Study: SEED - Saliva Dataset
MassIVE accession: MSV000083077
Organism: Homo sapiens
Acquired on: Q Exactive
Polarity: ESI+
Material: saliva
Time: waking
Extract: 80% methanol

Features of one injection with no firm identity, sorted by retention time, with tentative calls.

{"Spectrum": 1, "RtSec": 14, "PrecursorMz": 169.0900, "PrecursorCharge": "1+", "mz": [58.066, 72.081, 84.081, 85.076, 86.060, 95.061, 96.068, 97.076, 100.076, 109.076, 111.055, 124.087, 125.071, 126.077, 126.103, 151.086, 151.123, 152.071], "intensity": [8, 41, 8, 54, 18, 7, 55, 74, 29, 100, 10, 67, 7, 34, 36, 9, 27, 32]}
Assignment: No confident formula. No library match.

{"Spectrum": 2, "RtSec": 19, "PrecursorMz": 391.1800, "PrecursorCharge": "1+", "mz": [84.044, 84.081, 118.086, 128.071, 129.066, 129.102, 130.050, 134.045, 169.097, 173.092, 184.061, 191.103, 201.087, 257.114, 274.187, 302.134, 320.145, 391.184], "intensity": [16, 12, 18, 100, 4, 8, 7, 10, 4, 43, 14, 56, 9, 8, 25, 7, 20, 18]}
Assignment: Tentatively alanyl-gamma-glutamyl-meso-diaminopimelic acid, CC(N)C(=O)NC(CCC(=O)NC(CCCC(N)C(=O)O)C(=O)O)C(=O)O or a related isomer (C15H26N4O8, [M+H]+).
Peak assignments: 391.184: precursor; 320.145: C12H22N3O7+ (C3H5NO lost); 302.134: C12H20N3O6+ (C3H7NO2 lost); 257.114: C11H17N2O5+ (C4H10N2O3 lost); 201.087: C8H13N2O4+ (C7H14N2O4 lost); 191.103: C7H15N2O4+; 184.061: C8H10NO4+; 173.092: C7H13N2O3+; 169.097: C8H13N2O2+; 134.045: C4H8NO4+; 130.050: C5H8NO3+; 129.102: C6H13N2O+; 129.066: C5H9N2O2+; 128.071: C6H10NO2+; 118.086: C5H12NO2+; 84.081: C5H10N+; 84.044: C4H6NO+
Candidates for C15H26N4O8 [M+H]+, with the chance of each: alanyl-gamma-glutamyl-meso-diaminopimelic acid, CC(N)C(=O)NC(CCC(=O)NC(CCCC(N)C(=O)O)C(=O)O)C(=O)O: 60%; something else: 40%

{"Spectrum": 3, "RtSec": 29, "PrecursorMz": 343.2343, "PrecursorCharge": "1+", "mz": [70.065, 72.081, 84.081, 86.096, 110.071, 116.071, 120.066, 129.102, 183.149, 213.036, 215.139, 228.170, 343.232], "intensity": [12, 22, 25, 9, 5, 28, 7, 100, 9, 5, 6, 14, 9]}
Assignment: Tentatively Lys-Val-Pro, CC(C)C(NC(=O)C(N)CCCCN)C(=O)N1CCCC1C(=O)O or a related isomer (C16H30N4O4, [M+H]+).
Peak assignments: 343.232: precursor; 228.170: C11H22N3O2+ (C5H9NO2 lost); 215.139: C10H19N2O3+ (C6H12N2O lost); 183.149: C10H19N2O+ (C6H12N2O3 lost); 129.102: C6H13N2O+; 120.066: C4H10NO3+; 116.071: C5H10NO2+; 110.071: C5H8N3+; 86.096: C5H12N+; 84.081: C5H10N+; 72.081: C4H10N+; 70.065: C4H8N+
Candidates for C16H30N4O4 [M+H]+, with the chance of each: Lys-Val-Pro, CC(C)C(NC(=O)C(N)CCCCN)C(=O)N1CCCC1C(=O)O: 67%; something else: 33%

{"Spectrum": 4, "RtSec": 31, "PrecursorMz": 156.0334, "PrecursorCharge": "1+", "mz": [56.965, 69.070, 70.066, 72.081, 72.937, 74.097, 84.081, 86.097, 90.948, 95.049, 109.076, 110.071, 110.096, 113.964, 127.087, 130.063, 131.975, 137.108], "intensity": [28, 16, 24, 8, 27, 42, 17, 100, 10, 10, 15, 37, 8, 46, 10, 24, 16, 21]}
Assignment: By mass alone: 95.049 C6H7O+. No confident formula. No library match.

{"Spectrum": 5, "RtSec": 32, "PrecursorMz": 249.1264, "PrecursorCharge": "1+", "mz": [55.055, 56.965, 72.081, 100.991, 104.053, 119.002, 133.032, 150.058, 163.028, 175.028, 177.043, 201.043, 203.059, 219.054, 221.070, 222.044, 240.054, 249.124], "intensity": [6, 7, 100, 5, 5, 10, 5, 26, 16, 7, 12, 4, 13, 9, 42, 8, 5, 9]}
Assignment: Tentatively met-val, CSCCC(N)C(=O)NC(C(=O)O)C(C)C or a related isomer (C10H20N2O3S, [M+H]+). This scan alone may not settle the call.
Peak assignments: 249.124: precursor; 150.058: C5H12NO2S+ (C5H9NO lost); 133.032: C5H9O2S+ (C5H12N2O lost); 104.053: C4H10NS+ (C6H11NO3 lost); 72.081: C4H10N+ (C6H11NO3S lost); 55.055: C4H7+ (C6H14N2O3S lost)
Candidates for C10H20N2O3S [M+H]+, with the chance of each: met-val, CSCCC(N)C(=O)NC(C(=O)O)C(C)C: 58%; something else: 42%

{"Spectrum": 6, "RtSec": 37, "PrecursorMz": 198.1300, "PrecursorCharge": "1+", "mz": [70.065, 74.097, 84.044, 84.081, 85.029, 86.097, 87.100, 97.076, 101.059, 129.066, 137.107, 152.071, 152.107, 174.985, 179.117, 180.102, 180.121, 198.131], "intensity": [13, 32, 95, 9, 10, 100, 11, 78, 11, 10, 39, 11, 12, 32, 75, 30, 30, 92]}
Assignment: By mass alone: 86.097 C5H12N+, 84.081 C5H10N+, 74.097 C4H12N+, 70.065 C4H8N+. Possible markers: 86.097 (leucine or isoleucine immonium). No confident formula. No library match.

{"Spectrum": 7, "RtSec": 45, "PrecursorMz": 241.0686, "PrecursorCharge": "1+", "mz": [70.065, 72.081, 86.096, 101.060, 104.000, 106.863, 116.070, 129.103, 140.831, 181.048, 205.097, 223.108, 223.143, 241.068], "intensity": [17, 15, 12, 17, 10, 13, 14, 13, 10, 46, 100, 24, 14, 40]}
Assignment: Mass differences fit C2H4O2 to 181.048. By mass alone: 101.060 C5H9O2+, 70.065 C4H8N+. Possible markers: 70.065 (proline immonium). No confident formula. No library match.

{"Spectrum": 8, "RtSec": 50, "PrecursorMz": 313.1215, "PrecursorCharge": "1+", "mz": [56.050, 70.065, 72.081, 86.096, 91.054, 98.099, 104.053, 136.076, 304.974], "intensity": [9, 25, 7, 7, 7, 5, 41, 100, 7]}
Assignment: Tentatively Tyr-Met, CSCCC(NC(=O)C(N)Cc1ccc(O)cc1)C(=O)O or a related isomer (C14H20N2O4S, [M+H]+). Likely class: Carboxylic acids and derivatives.
Peak assignments: 136.076: C8H10NO+ (C6H11NO3S lost); 104.053: C4H10NS+; 91.054: C7H7+; 86.096: C5H12N+; 72.081: C4H10N+; 70.065: C4H8N+; 56.050: C3H6N+
Candidates for C14H20N2O4S [M+H]+, with the chance of each: Tyr-Met, CSCCC(NC(=O)C(N)Cc1ccc(O)cc1)C(=O)O: 67%; Methionyl-tyrosine, CSCCC(N)C(=O)NC(Cc1ccc(O)cc1)C(=O)O: 4%; something else: 29%

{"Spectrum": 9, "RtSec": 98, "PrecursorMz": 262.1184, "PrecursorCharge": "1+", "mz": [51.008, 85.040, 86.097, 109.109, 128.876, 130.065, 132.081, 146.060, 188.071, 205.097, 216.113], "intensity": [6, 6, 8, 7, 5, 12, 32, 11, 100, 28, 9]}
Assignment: Tentatively Glycyl-tryptophan, NCC(=O)NC(Cc1c[nH]c2ccccc12)C(=O)O or a related isomer (C13H15N3O3, [M+H]+).
Peak assignments: 216.113: C12H14N3O+ (CH2O2 lost); 205.097: C11H13N2O2+ (C2H3NO lost); 188.071: C11H10NO2+ (C2H6N2O lost); 146.060: C9H8NO+ (C4H8N2O2 lost); 132.081: C9H10N+ (C4H6N2O3 lost); 130.065: C9H8N+ (C4H8N2O3 lost); 86.097: C5H12N+ (C8H4N2O3 lost); 85.040: C3H5N2O+ (C10H11NO2 lost); 51.008: H3O3+
Candidates for C13H15N3O3 [M+H]+, with the chance of each: Glycyl-tryptophan, NCC(=O)NC(Cc1c[nH]c2ccccc12)C(=O)O: 65%; something else: 35%

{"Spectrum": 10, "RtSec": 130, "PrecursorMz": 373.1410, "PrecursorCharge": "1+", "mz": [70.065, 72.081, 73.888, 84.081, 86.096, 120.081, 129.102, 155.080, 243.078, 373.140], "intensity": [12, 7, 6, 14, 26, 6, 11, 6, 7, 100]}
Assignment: By mass alone: 129.102 C6H13N2O+, 120.081 C8H10N+, 86.096 C5H12N+, 84.081 C5H10N+, 72.081 C4H10N+, 70.065 C4H8N+. Possible markers: 120.081 (phenylalanine immonium), 86.096 (leucine or isoleucine immonium), 84.081 (lysine or pipecolate immonium). Tentative formulas, best first: C20H17N6O2+, score 0.32. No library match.

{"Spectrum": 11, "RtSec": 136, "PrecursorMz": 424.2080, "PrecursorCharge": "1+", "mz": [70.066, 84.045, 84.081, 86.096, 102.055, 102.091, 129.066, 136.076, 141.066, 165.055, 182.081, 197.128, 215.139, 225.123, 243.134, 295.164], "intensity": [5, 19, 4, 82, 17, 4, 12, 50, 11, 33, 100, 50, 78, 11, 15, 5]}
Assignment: Tentatively Glu-Leu-Tyr, CC(C)CC(NC(=O)C(N)CCC(=O)O)C(=O)NC(Cc1ccc(O)cc1)C(=O)O or a related isomer (C20H29N3O7, [M+H]+). Likely class: Polypeptides.
Peak assignments: 243.134: C11H19N2O4+ (C9H11NO3 lost); 225.123: C11H17N2O3+ (C9H13NO4 lost); 215.139: C10H19N2O3+; 197.128: C10H17N2O2+; 182.081: C9H12NO3+; 165.055: C9H9O3+; 141.066: C6H9N2O2+; 136.076: C8H10NO+; 129.066: C5H9N2O2+; 102.091: C5H12NO+; 102.055: C4H8NO2+; 86.096: C5H12N+; 84.081: C5H10N+; 84.045: C4H6NO+; 70.066: C4H8N+
Candidates for C20H29N3O7 [M+H]+, with the chance of each: Glu-Leu-Tyr, CC(C)CC(NC(=O)C(N)CCC(=O)O)C(=O)NC(Cc1ccc(O)cc1)C(=O)O: 8%; Glu-Ile-Tyr, CCC(C)C(NC(=O)C(N)CCC(=O)O)C(=O)NC(Cc1ccc(O)cc1)C(=O)O: 5%; something else: 87%

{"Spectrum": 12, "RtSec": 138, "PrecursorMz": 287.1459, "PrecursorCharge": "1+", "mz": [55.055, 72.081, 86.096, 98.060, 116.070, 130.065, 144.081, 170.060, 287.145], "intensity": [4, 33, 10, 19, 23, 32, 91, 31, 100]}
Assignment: By mass alone: 144.081 C10H10N+, 130.065 C9H8N+, 116.070 C5H10NO2+, 98.060 C5H8NO+, 86.096 C5H12N+, 72.081 C4H10N+. Possible markers: 130.065 (indole methylene). No confident formula. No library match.

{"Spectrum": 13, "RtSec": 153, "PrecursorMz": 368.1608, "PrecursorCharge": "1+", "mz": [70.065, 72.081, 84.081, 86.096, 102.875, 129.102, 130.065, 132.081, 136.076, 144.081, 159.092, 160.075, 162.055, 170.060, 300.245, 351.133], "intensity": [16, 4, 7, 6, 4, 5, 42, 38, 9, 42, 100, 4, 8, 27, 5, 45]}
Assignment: [M+H]+ of C20H21N3O4; probably Tryptophyltyrosine, NC(Cc1c[nH]c2ccccc12)C(=O)NC(Cc1ccc(O)cc1)C(=O)O or a near isomer.
Peak assignments: 351.133: C20H19N2O4+ (NH3 lost); 170.060: C11H8NO+ (C9H14N2O3 lost); 162.055: C9H8NO2+; 160.075: C10H10NO+; 159.092: C10H11N2+; 144.081: C10H10N+; 136.076: C8H10NO+; 132.081: C9H10N+; 130.065: C9H8N+; 129.102: C6H13N2O+; 86.096: C5H12N+; 84.081: C5H10N+; 72.081: C4H10N+; 70.065: C4H8N+
Candidates for C20H21N3O4 [M+H]+, with the chance of each: Tryptophyltyrosine, NC(Cc1c[nH]c2ccccc12)C(=O)NC(Cc1ccc(O)cc1)C(=O)O: 71%; YW dipeptide, NC(Cc1ccc(O)cc1)C(=O)NC(Cc1c[nH]c2ccccc12)C(=O)O: 4%; something else: 25%

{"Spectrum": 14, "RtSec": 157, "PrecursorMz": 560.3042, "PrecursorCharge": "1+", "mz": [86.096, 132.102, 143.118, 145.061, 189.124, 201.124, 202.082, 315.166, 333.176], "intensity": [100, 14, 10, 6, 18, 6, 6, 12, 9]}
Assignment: By mass alone: 145.061 C5H9N2O3+, 143.118 C7H15N2O+, 132.102 C6H14NO2+, 86.096 C5H12N+. Possible markers: 86.096 (leucine or isoleucine immonium). No confident formula. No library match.

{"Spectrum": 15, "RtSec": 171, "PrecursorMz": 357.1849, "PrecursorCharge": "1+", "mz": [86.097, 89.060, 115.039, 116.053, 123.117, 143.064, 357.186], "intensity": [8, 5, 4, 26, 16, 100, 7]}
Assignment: By mass alone: 123.117 C9H15+, 89.060 C4H9O2+, 86.097 C5H12N+. Tentative formulas, best first: C17H29N2O4S+, score 0.13. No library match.

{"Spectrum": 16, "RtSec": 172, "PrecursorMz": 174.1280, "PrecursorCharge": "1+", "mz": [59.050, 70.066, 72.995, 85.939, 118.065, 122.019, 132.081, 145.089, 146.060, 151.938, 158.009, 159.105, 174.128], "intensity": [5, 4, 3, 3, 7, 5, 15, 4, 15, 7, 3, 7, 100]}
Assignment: [M+H]+ of C12H15N; best candidate, uncertain: 2,2,4-Trimethyl-1,2-dihydroquinoline, CC1=CC(C)(C)Nc2ccccc21.

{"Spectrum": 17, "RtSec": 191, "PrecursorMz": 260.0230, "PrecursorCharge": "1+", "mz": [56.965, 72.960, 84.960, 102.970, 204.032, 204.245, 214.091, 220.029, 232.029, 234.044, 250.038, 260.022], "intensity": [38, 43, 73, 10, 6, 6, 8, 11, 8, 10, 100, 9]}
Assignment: Probably not a sample metabolite as such: calcium adduct ion, CaC11H10NO4+.

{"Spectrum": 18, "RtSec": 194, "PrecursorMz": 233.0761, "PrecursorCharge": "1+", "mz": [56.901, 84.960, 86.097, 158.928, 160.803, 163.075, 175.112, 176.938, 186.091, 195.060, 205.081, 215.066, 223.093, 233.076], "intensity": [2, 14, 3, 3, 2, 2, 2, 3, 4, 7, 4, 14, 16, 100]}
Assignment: Mass differences fit H2O to 215.066, CO to 205.081. No confident formula. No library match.

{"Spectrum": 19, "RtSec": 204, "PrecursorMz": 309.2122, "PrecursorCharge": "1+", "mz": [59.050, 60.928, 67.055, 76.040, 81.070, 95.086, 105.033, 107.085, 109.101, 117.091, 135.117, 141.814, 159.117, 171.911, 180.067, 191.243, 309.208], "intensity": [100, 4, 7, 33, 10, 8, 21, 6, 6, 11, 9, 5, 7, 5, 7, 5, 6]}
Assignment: By mass alone: 109.101 C8H13+, 107.085 C8H11+, 95.086 C7H11+, 81.070 C6H9+, 76.040 C2H6NO2+, 67.055 C5H7+, 59.050 C3H7O+. No confident formula. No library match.

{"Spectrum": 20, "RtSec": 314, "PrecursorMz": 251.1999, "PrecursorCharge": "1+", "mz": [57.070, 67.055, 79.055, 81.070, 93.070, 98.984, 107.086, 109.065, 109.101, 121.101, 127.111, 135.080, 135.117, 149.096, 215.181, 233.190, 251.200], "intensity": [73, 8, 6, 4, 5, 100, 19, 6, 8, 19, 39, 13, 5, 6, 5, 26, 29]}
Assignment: The ion is C16H27O2+.
Peak assignments: 251.200: precursor; 233.190: C16H25O+ (H2O lost); 149.096: C10H13O+ (C6H14O lost); 135.117: C10H15+ (C6H12O2 lost); 135.080: C9H11O+ (C7H16O lost); 127.111: C8H15O+ (C8H12O lost); 121.101: C9H13+ (C7H14O2 lost); 109.101: C8H13+ (C8H14O2 lost); 109.065: C7H9O+ (C9H18O lost); 107.086: C8H11+ (C8H16O2 lost); 93.070: C7H9+ (C9H18O2 lost); 81.070: C6H9+ (C10H18O2 lost); 79.055: C6H7+ (C10H20O2 lost); 67.055: C5H7+ (C11H20O2 lost); 57.070: C4H9+ (C12H18O2 lost)

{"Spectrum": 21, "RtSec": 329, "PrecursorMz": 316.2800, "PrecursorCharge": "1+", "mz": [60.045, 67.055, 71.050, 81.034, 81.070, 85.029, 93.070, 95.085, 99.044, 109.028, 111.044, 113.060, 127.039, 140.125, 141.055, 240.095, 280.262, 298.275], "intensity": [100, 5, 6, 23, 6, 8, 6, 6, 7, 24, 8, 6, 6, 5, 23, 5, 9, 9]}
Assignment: By mass alone: 113.060 C6H9O2+, 111.044 C6H7O2+, 109.028 C6H5O2+, 99.044 C5H7O2+, 95.085 C7H11+, 93.070 C7H9+, 85.029 C4H5O2+, 81.070 C6H9+, 81.034 C5H5O+, 71.050 C4H7O+, 67.055 C5H7+, 60.045 C2H6NO+. No confident formula. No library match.

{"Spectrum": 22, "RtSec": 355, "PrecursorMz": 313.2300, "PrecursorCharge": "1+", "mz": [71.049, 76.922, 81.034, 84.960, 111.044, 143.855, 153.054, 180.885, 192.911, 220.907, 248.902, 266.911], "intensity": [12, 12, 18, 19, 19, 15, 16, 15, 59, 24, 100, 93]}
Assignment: By mass alone: 111.044 C6H7O2+, 81.034 C5H5O+, 71.049 C4H7O+. No confident formula. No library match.

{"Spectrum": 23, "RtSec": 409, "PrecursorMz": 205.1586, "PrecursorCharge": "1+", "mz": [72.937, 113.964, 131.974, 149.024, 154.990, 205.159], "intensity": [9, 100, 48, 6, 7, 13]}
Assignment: The ion is C14H21O+. Some main peaks are unassigned, so the spectrum may be mixed.

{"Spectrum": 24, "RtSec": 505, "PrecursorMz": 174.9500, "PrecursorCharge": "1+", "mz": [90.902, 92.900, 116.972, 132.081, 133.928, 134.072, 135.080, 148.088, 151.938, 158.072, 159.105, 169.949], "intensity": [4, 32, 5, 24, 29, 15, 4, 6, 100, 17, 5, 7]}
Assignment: Likely inorganic or metal-containing ion.

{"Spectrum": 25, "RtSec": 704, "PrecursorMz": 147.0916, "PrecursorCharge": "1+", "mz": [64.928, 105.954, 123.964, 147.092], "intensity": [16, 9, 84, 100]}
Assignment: Likely inorganic or metal-containing ion.

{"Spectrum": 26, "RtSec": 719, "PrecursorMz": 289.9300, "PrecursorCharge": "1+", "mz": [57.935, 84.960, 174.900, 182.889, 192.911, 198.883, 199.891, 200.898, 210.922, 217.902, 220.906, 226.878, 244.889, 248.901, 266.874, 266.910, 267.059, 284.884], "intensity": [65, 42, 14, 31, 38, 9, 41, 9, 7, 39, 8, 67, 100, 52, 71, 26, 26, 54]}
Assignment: Likely inorganic or metal-containing ion.
